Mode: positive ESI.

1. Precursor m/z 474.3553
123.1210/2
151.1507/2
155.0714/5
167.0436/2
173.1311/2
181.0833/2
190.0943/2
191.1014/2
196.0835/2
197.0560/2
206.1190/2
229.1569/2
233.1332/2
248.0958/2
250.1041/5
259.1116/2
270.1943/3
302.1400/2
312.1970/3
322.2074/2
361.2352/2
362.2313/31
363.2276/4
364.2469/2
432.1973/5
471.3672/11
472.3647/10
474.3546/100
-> Tentative composition C29H48NO4+. This scan alone may not settle the call. Retention 10.5 min.

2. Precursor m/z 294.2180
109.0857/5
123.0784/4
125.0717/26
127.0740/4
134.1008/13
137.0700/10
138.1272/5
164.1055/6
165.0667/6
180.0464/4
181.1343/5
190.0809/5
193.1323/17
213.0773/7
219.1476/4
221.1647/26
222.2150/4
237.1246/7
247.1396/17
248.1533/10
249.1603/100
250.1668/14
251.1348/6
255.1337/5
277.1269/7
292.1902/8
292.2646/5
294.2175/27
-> Tentative composition C16H28N3O2+. This scan alone may not settle the call. Estimated probability 0.65. Retention 10.5 min.
Peak assignments: 125.0717: C6H9N2O+; 137.0700: C7H9N2O+; 138.1272: C9H16N+; 181.1343: C10H17N2O+; 193.1323: C11H17N2O+; 219.1476: C13H19N2O+ loss of C3H9NO; 221.1647: C13H21N2O+ loss of C3H7NO; 249.1603: C14H21N2O2+ loss of C2H7N; 250.1668: C14H22N2O2+•; 294.2175: precursor

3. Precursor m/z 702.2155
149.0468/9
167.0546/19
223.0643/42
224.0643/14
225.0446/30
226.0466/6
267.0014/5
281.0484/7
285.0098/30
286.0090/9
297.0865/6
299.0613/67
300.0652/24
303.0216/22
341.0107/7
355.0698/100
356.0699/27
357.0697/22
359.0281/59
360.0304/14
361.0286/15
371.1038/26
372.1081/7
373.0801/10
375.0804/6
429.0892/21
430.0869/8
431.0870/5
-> Reads as siloxane background ion. Estimated probability 0.95. Retention 10.6 min.

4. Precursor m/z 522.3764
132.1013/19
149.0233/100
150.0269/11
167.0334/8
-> Tentative composition C30H52NO6+. Estimated probability 0.52. Retention 10.6 min.
Peak assignments: 132.1013: C6H14NO2+; 149.0233: C8H5O3+; 167.0334: C8H7O4+

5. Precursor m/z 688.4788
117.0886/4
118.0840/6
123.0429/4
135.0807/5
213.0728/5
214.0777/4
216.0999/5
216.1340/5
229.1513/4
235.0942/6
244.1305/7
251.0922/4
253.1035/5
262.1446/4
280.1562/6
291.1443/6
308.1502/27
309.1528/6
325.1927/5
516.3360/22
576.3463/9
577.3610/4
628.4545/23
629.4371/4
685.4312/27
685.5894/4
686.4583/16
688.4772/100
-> Tentative composition C40H66NO8+. This scan alone may not settle the call. Retention 10.7 min.

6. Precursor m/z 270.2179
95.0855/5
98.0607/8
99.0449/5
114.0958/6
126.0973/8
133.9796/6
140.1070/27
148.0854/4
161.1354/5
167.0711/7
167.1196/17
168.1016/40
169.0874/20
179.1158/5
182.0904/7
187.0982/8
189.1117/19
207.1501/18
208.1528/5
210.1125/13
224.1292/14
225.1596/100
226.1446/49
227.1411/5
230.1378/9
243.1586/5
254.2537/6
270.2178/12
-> The ion is C14H28N3O2+. This scan alone may not settle the call. Estimated probability 0.91. Retention 10.9 min.
Peak assignments: 95.0855: C7H11+; 98.0607: C5H8NO+; 99.0449: C5H7O2+; 140.1070: C8H14NO+; 168.1016: C9H14NO2+; 207.1501: C12H19N2O+ loss of C2H9NO; 225.1596: C12H21N2O2+ loss of C2H7N; 270.2178: precursor

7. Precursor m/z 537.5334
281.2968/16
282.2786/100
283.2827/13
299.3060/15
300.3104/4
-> Tentative composition C34H69N2O2+. This scan alone may not settle the call. Estimated probability 0.66. Retention 10.9 min.
Peak assignments: 282.2786: C18H36NO+; 299.3060: C18H39N2O+
Ranked candidates for C34H68N2O2 [M+H]+: N-[2-(hexadecanoylamino)ethyl]hexadecanamide, CCCCCCCCCCCCCCCC(=O)NCCNC(=O)CCCCCCCCCCCCCCC (0.44); not listed (0.56)

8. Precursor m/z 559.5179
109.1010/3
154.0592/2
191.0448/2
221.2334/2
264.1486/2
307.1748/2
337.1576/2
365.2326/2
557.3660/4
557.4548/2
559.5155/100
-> The ion is C34H68N2NaO2+. This ion alone may not settle the call. Retention 11.0 min.

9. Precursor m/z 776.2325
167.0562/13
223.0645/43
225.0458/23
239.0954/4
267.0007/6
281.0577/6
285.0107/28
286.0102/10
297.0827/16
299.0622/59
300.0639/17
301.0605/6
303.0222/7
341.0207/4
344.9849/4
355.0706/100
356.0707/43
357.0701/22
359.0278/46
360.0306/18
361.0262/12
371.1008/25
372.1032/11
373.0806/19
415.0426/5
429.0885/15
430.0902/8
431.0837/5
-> Reads as siloxane background ion. Estimated probability 0.95. Retention 11.1 min.

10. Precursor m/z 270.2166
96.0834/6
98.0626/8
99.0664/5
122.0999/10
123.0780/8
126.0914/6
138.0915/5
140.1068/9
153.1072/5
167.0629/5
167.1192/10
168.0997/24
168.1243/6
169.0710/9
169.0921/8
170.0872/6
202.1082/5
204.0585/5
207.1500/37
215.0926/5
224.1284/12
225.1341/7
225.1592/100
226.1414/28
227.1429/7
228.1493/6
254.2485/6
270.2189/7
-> Likely formula C14H27N3O2 ([M+H]+, ion C14H28N3O2+). This scan alone may not settle the call. Estimated probability 0.80. Retention 11.4 min.
Peak assignments: 126.0914: C7H12NO+; 138.0915: C8H12NO+; 140.1068: C8H14NO+; 207.1500: C12H19N2O+ loss of C2H9NO; 225.1592: C12H21N2O2+ loss of C2H7N; 270.2189: precursor

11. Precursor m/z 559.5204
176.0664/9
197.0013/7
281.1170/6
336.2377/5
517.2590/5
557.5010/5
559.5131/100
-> Tentative composition C34H68N2NaO2+. This ion alone may not settle the call. Retention 11.6 min.

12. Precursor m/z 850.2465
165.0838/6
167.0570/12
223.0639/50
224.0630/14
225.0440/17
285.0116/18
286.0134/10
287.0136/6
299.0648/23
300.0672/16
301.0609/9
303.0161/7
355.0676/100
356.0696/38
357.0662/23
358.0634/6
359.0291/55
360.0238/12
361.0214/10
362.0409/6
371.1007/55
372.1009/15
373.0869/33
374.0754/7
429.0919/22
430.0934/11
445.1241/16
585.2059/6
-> Reads as siloxane background ion. Estimated probability 0.95. Retention 11.7 min.

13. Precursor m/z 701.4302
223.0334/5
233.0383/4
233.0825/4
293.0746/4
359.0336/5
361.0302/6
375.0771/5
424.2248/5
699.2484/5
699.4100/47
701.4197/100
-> Tentative composition C40H61O10+. This scan alone may not settle the call. Retention 11.7 min.

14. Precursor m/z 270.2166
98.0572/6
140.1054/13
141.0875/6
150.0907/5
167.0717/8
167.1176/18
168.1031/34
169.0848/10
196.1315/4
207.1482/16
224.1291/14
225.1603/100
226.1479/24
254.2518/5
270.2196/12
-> The ion is C14H28N3O2+. This scan alone may not settle the call. Estimated probability 0.90. Retention 11.9 min.
Peak assignments: 167.1176: C9H15N2O+; 207.1482: C12H19N2O+ loss of C2H9NO; 225.1603: C12H21N2O2+ loss of C2H7N; 270.2196: precursor

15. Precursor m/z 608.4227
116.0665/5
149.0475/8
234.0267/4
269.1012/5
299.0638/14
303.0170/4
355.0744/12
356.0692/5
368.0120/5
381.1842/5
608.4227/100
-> Reads as siloxane background ion. This scan alone may not settle the call. Estimated probability 0.93. Retention 12.6 min.

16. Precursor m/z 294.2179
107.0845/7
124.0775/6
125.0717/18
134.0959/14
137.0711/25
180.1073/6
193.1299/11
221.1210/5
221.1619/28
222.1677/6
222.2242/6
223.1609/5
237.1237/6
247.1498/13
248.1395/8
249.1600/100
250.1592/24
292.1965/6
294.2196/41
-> Mass differences fit C2H7N to 249.1600. Low-mass fragments fit 134.0959 C9H12N+, 125.0717 C6H9N2O+. Ranked ion formulas (unconfirmed): C16H28N3O2+ (score 0.13, explains 39%). Retention 12.6 min.

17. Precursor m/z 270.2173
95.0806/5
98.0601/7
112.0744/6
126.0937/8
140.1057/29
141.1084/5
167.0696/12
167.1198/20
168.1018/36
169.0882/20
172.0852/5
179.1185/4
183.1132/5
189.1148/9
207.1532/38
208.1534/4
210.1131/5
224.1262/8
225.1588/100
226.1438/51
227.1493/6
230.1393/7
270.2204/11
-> Likely formula C14H27N3O2 ([M+H]+, ion C14H28N3O2+). This scan alone may not settle the call. Estimated probability 0.80. Retention 12.9 min.
Peak assignments: 98.0601: C5H8NO+; 112.0744: C6H10NO+; 140.1057: C8H14NO+; 168.1018: C9H14NO2+; 183.1132: C9H15N2O2+ loss of C5H13N; 225.1588: C12H21N2O2+ loss of C2H7N; 270.2204: precursor

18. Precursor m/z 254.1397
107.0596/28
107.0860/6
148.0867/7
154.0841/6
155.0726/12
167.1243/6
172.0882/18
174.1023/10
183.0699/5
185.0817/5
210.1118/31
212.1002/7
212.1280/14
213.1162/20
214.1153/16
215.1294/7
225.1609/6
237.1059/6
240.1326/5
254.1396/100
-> The ion is C14H16N5+. This scan alone may not settle the call. Retention 13.0 min.

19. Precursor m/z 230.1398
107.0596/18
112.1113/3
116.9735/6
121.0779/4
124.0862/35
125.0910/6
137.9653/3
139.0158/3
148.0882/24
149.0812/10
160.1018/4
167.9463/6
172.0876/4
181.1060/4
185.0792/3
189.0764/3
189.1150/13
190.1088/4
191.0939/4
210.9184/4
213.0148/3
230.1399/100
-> Tentative composition C12H16N5+. This ion alone may not settle the call. Retention 13.2 min.

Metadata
Organism: Cutibacterium acnes
Acquired on: maXis
Study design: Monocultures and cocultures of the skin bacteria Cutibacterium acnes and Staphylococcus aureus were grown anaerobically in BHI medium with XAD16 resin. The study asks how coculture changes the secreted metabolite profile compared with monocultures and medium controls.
Run details: material: culture XAD16 extract; strain: KPA171202; method: C18 reversed phase, maXis Q-TOF, ESI positive; setting: anaerobic; extract: methanol-water (4:1); medium: BHI with XAD16; treatment: monoculture
Title: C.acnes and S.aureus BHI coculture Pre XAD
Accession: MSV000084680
